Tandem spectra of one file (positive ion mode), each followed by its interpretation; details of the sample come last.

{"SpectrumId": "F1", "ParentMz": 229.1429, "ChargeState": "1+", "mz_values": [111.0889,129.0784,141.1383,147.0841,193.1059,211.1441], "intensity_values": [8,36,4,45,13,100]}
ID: Tentative composition C12H21O4+. A better scan would help confirm this. Much of the strong signal is not assigned to this ion. Elutes at 1173 s.

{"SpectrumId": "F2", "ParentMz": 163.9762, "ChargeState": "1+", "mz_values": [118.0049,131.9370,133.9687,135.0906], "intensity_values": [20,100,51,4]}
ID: Likely inorganic or metal-containing ion. A better scan would help confirm this. Elutes at 1190 s.

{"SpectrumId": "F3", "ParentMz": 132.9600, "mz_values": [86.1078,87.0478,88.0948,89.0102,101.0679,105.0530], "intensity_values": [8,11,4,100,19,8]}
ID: Likely inorganic or metal-containing ion. A better scan would help confirm this. Elutes at 1201 s.

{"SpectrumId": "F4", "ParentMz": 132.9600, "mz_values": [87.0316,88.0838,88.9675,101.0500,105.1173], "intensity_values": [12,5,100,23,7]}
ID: Likely inorganic or metal-containing ion. A better scan would help confirm this. Elutes at 1177 s.

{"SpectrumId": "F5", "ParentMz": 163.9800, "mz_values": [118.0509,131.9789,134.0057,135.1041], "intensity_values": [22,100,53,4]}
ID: Likely inorganic or metal-containing ion. A better scan would help confirm this. Elutes at 1189 s.

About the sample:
Organism: Homo sapiens
Mass spectrometer: LTQ Orbitrap Velos (Thermo Scientific)
Study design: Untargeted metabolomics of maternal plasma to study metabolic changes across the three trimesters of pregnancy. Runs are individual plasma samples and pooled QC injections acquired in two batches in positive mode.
Run details: material: maternal plasma
Title: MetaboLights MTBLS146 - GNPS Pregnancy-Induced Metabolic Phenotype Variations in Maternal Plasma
Tags: Homo sapiens
Accession: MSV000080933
